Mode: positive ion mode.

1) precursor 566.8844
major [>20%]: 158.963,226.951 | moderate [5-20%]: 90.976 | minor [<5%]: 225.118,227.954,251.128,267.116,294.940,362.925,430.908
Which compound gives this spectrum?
Reads as inorganic or metal-containing ion. It comes off at 13.2 min.

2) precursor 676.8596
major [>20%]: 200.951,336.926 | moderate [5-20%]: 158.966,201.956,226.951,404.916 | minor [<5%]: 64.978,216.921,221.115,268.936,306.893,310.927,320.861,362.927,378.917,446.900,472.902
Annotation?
Reads as inorganic or metal-containing ion. It comes off at 13.2 min.

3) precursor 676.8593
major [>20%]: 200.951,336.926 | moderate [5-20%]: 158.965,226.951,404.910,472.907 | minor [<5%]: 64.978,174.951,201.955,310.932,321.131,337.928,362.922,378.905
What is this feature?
Reads as inorganic or metal-containing ion. It comes off at 13.2 min.

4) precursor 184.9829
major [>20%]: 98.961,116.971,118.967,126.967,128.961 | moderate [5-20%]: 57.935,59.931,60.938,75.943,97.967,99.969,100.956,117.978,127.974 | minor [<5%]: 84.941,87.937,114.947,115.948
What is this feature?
Reads as inorganic or metal-containing ion. It comes off at 13.3 min.

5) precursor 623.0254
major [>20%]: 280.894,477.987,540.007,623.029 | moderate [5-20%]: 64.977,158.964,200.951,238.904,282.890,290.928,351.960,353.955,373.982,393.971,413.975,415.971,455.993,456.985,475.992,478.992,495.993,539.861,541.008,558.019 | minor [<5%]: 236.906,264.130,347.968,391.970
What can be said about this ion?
Reads as inorganic or metal-containing ion. It comes off at 13.3 min.

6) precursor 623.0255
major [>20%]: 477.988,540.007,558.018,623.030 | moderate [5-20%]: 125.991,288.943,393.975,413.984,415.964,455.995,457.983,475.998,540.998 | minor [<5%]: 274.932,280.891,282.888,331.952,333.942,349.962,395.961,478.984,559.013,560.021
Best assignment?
Reads as inorganic or metal-containing ion. It comes off at 13.3 min.

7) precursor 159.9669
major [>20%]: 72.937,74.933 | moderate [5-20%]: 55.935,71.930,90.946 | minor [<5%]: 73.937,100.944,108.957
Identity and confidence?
Reads as inorganic or metal-containing ion. It comes off at 13.5 min.

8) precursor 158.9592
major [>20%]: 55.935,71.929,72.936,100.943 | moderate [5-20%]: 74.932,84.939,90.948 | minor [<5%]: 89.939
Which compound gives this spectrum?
Reads as inorganic or metal-containing ion. It comes off at 13.8 min.

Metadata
Sample origin: Homo sapiens
Acquired on: maXis
Clinical group: inflammatory bowel disease
Material: feces
Project: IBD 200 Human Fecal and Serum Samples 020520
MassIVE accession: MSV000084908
